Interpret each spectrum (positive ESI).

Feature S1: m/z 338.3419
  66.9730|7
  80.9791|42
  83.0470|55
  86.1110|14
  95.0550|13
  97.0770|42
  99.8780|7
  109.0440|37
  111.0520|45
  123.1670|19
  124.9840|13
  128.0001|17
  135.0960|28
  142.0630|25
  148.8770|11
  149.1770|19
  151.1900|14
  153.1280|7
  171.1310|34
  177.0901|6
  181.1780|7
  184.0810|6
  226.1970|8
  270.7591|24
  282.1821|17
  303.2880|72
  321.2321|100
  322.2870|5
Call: Ion formula C22H44NO+; adduct and structure open. A better scan would help confirm this. Some main peaks are unassigned, so the spectrum may be mixed. tR 6.8 min.

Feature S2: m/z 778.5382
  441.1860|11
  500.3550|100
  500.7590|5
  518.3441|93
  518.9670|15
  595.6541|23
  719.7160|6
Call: Best ion formula, uncertain: C44H77NO8P+. A better scan would help confirm this. tR 6.8 min.

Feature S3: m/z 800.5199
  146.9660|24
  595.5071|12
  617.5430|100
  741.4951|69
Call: Ion formula C44H76NNaO8P+; adduct and structure open. A better scan would help confirm this. tR 6.9 min.

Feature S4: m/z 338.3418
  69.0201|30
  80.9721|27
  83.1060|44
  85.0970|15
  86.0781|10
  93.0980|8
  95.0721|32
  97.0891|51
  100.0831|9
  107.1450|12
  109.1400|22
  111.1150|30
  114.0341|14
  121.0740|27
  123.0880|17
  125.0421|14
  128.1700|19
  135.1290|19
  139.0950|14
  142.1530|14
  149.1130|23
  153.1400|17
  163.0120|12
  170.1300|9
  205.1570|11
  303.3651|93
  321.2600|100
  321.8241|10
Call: Ion formula C22H44NO+; adduct and structure open. A better scan would help confirm this. Some main peaks are unassigned, so the spectrum may be mixed. tR 6.9 min.

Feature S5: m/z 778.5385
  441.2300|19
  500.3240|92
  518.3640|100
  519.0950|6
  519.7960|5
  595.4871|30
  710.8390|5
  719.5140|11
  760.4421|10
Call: Best ion formula, uncertain: C44H77NO8P+. A better scan would help confirm this. tR 6.9 min.

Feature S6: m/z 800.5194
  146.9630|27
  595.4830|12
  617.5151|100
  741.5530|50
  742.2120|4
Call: Ion C44H76NNaO8P+, likely [M+Na]+ of C44H76NO8P; structure open. Class: Glycerophospholipids. A better scan would help confirm this. (p = 0.88). tR 6.9 min.
Annotated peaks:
  617.5151: C42H67NO2+•

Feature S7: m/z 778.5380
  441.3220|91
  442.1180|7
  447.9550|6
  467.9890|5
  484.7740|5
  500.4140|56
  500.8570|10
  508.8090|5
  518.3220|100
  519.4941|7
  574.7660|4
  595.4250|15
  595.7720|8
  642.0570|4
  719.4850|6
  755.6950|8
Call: Best ion formula, uncertain: C44H77NO8P+. Class: Glycerophospholipids. (p = 0.60). tR 6.9 min.
Annotated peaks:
  441.3220: C28H43NO3+•
  518.3220: C26H49NO7P+

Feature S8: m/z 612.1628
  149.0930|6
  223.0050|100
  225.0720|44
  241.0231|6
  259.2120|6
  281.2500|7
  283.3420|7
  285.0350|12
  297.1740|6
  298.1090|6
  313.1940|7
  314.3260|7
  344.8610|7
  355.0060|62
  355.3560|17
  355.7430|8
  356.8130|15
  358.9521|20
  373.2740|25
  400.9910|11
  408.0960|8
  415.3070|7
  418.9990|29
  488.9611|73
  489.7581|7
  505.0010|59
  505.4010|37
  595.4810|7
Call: Reads as siloxane background ion. A better scan would help confirm this. (p = 0.93). tR 7.0 min.

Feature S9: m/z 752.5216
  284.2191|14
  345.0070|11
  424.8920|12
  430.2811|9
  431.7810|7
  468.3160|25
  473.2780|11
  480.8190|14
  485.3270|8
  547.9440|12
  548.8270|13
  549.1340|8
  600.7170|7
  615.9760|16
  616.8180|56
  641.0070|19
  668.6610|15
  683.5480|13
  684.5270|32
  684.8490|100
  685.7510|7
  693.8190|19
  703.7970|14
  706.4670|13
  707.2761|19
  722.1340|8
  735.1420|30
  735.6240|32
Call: Best ion formula, uncertain: C42H75NO8P+. A better scan would help confirm this. Some main peaks are unassigned, so the spectrum may be mixed. tR 7.0 min.

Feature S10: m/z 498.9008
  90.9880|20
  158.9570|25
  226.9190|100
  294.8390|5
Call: Reads as inorganic or metal-containing ion. (p = 0.65). tR 7.0 min.

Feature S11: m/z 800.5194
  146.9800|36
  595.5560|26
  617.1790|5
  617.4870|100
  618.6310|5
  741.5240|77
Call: Ion formula C44H76NNaO8P+; adduct and structure open. A better scan would help confirm this. tR 7.0 min.

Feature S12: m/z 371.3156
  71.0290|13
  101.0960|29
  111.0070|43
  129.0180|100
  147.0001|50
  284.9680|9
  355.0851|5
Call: Fragments with one fitting formula: 129.0180 C5H5O4+, 111.0070 C5H3O3+, 101.0960 C6H13O+. No formula scored well. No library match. tR 7.0 min.

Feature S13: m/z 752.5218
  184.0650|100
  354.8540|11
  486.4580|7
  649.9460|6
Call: Best ion formula, uncertain: C42H75NO8P+. (p = 0.82). tR 7.0 min.

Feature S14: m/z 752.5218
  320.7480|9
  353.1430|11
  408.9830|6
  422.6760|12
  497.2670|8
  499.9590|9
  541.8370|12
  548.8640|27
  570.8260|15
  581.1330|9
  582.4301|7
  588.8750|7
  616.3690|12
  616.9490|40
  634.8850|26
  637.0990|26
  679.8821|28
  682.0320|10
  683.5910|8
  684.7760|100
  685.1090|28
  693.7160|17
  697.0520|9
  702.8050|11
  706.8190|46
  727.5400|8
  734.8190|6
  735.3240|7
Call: Best ion formula, uncertain: C42H75NO8P+. Some main peaks are unassigned, so the spectrum may be mixed. tR 7.0 min.

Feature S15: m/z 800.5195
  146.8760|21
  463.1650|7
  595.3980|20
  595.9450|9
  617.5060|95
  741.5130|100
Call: Ion formula C44H76NNaO8P+; adduct and structure open. A better scan would help confirm this. tR 7.1 min.

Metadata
Sample origin: Komagataella phaffii
Acquired on: Orbitrap ID-X
Preparation in this study: Reverse phase Acquity HSS T3 column (2.1x150 mm, 1.8 um), ACN/water and IPA/ACN with ammonium formate and formic acid, 23 min gradient; Orbitrap ID-X, positive mode, MSn with ion trap MS3.
Method: reverse phase, positive mode, MSn (MS3) on Orbitrap ID-X
Material: yeast cells
Project: Komagataella phaffii lipids RP IDX
MassIVE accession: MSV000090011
